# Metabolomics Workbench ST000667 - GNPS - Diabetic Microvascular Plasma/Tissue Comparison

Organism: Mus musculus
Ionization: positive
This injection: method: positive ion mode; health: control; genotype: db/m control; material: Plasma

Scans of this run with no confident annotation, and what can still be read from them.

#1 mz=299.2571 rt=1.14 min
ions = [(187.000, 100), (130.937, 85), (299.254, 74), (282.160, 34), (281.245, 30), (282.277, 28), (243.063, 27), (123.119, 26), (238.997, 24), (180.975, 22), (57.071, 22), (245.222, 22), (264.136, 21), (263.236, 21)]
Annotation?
Neutral losses: 2 H2O to 263.236. Fragments with one fitting formula: 57.071 C4H9+. No formula scored well. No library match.

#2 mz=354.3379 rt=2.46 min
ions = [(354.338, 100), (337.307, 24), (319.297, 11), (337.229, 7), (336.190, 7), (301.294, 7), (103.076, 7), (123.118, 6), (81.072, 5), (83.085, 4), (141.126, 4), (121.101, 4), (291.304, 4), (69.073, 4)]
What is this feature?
Ion formula probably C22H44NO2+. This scan alone may not settle the call.

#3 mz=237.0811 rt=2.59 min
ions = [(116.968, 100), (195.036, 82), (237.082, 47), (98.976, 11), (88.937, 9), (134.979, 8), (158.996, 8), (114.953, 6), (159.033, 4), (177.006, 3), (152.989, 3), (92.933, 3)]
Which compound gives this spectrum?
Reads as calcium adduct ion (CaC8H21O3S+).

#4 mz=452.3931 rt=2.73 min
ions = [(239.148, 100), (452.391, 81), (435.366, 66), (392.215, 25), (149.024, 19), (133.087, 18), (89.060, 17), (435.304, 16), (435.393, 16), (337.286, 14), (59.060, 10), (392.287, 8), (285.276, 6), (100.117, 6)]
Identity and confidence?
Neutral losses: NH3 to 435.366. Fragments with one fitting formula: 133.087 C6H13O3+, 89.060 C4H9O2+, 59.060 C2H7N2+. Often a marker: 133.087 (polyethylene glycol unit), 89.060 (polyethylene glycol unit); isomers are possible. No formula scored well. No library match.

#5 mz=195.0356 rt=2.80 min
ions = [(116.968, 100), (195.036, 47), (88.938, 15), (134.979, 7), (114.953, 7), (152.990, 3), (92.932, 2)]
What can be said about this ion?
Reads as inorganic or metal-containing ion.

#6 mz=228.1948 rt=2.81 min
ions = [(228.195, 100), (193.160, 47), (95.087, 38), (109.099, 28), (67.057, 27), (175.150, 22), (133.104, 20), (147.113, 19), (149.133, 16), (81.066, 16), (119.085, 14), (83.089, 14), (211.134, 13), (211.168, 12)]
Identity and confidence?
Ion formula probably C13H26NO2+. The call may need more than this one scan.

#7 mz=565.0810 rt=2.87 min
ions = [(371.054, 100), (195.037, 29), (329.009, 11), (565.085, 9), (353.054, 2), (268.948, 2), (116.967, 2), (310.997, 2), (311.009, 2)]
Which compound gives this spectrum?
Tentative formulas, best first: C27H22N2O8PS+ 0.08. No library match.

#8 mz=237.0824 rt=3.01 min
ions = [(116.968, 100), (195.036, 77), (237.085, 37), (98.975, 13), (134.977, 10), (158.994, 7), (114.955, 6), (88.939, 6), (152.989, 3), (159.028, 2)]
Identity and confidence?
Reads as calcium adduct ion (CaC8H21O3S+).

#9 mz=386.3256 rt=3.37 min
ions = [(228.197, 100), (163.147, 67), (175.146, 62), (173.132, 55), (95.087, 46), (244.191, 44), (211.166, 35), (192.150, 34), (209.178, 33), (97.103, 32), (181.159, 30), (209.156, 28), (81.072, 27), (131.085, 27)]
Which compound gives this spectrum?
Fragments with one fitting formula: 131.085 C10H11+. No formula scored well. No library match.

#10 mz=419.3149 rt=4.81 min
ions = [(419.315, 100, "precursor"), (149.023, 59, "C8H5O3+"), (71.087, 29), (127.148, 23, "C9H19+"), (85.103, 22), (275.165, 22, "C17H23O3+"), (293.173, 11), (57.073, 10), (314.988, 3), (167.031, 2), (314.931, 2), (298.955, 2)]
Identity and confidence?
Ion formula probably C26H43O4+. The call may need more than this one scan.

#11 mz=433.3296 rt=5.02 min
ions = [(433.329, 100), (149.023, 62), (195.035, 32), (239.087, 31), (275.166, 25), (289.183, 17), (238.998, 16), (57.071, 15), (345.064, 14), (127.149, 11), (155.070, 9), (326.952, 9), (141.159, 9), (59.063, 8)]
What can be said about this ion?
Ion C27H45O4+, likely [M+H]+ of C27H44O4; structure open.

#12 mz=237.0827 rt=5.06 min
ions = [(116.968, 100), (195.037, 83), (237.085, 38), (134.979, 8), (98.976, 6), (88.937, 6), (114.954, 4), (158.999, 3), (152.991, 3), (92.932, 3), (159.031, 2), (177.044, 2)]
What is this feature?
Reads as calcium adduct ion (CaC8H21O3S+).

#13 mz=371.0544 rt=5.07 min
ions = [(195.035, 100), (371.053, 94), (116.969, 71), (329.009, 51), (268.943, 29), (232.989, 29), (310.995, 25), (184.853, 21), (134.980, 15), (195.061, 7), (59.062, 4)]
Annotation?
Reads as metal adduct ion.

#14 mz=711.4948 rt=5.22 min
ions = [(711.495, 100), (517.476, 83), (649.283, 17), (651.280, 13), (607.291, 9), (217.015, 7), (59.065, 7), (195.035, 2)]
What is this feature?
Ion formula probably C40H72O8P+. This ion alone may not settle the call.

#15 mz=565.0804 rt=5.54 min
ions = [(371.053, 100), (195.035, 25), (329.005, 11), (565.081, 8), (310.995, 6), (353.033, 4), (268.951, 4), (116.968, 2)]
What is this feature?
Tentative formulas, best first: C16H27N2O16P2+ 0.10. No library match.

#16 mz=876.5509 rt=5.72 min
ions = [(876.551, 100, "precursor"), (693.478, 21), (817.475, 11, "C47H71NaO8P+ (loss of C3H9N)"), (778.529, 4), (599.504, 4), (818.546, 2), (794.510, 2), (859.523, 1, "C50H77NaO8P+ (loss of NH3)"), (671.499, 1), (779.550, 1), (184.075, 1), (818.593, 1), (614.508, 1), (778.560, 1)]
Identity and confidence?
Ion C50H80NNaO8P+, likely [M+Na]+ of C50H80NO8P; structure open. Class: Glycerophospholipids.

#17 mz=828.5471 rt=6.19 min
ions = [(828.550, 100, "precursor"), (769.476, 20, "C43H71NaO8P+ (loss of C3H9N)"), (645.487, 14), (184.074, 9), (806.570, 8), (807.577, 5), (628.541, 3), (759.569, 3, "C46H80O6P+ (loss of NNaO2)"), (770.571, 3), (783.562, 2), (806.598, 2), (185.077, 1), (811.563, 1), (502.329, 1)]
Best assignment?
Ion C46H80NNaO8P+, likely [M+Na]+ of C46H80NO8P; structure open. Class: Glycerophospholipids.

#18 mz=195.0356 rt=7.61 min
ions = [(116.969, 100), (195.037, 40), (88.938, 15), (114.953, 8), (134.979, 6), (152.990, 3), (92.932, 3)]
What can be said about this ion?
Reads as inorganic or metal-containing ion.

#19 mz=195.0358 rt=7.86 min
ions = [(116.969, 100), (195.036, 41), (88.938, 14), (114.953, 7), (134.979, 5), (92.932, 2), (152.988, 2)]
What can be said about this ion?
Reads as inorganic or metal-containing ion.

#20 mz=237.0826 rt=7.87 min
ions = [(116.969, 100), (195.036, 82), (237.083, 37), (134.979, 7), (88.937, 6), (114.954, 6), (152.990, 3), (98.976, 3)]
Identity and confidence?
Reads as calcium adduct ion (CaC8H21O3S+).

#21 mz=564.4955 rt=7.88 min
ions = [(519.474, 100), (564.503, 87, "precursor"), (547.473, 71, "C35H63O4+ (loss of NH3)"), (491.414, 30, "C31H55O4+ (loss of C4H11N)"), (463.420, 20, "C33H53N+•"), (221.113, 19), (529.463, 18, "C35H61O3+ (loss of H2O + NH3)"), (249.192, 13), (165.125, 11), (231.171, 7), (277.182, 7), (59.062, 2), (473.397, 2)]
Identity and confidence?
Ion formula probably C35H66NO4+.

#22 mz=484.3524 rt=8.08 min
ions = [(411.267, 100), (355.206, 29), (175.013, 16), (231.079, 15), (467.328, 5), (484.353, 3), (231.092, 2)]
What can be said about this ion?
Tentative formulas, best first: C29H46N3O3+ 0.81. If right, neutral C29H45N3O3, [M+H]+. Under C29H46N3O3+: assigned ions: 467.328 C29H43N2O3+, 411.267 C25H35N2O3+. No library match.

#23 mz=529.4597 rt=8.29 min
ions = [(529.460, 100, "precursor"), (235.168, 18, "C15H23O2+"), (219.174, 15, "C15H23O+"), (487.447, 9), (161.095, 9), (259.169, 6, "C17H23O2+"), (217.157, 6), (203.106, 5, "C13H15O2+"), (417.332, 5), (473.405, 4), (233.186, 3), (147.047, 3), (149.061, 2, "C9H9O2+"), (221.113, 2)]
What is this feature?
Tentatively CCCCCCCCCCCCCCCCCCOC(=O)C=Cc1cc(C(C)(C)C)c(O)c(C(C)(C)C)c1 or a related isomer (C35H60O3, [M+H]+). This scan alone may not settle the call.
Structure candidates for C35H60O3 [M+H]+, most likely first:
CCCCCCCCCCCCCCCCCCOC(=O)C=Cc1cc(C(C)(C)C)c(O)c(C(C)(C)C)c1: 0.57
not listed: 0.43

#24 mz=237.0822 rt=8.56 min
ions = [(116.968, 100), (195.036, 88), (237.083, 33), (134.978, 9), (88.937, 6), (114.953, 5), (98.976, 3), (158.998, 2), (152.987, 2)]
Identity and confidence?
Reads as calcium adduct ion (CaC8H21O3S+).

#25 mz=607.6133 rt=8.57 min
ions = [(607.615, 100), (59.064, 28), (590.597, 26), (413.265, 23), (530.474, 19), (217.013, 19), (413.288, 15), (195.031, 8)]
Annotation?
Ion formula probably C39H79N2O2+. This ion alone may not settle the call.

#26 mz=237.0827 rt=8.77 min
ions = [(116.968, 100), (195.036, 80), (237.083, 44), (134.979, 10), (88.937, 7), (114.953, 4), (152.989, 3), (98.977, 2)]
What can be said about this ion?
Reads as calcium adduct ion (CaC8H21O3S+).

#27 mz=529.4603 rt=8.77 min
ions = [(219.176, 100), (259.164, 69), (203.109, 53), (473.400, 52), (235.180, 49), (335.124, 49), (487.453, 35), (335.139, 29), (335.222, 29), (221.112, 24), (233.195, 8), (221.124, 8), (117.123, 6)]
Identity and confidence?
Neutral losses: C2H2O to 487.453, C4H8 to 473.400. No formula scored well. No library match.

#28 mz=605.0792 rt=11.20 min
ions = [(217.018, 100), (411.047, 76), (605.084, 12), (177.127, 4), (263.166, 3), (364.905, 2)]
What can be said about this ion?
Tentative formulas, best first: C18H27N2O17P2+ 0.16. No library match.

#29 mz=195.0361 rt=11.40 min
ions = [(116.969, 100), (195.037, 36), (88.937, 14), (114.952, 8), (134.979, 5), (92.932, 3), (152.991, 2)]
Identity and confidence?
Reads as inorganic or metal-containing ion.
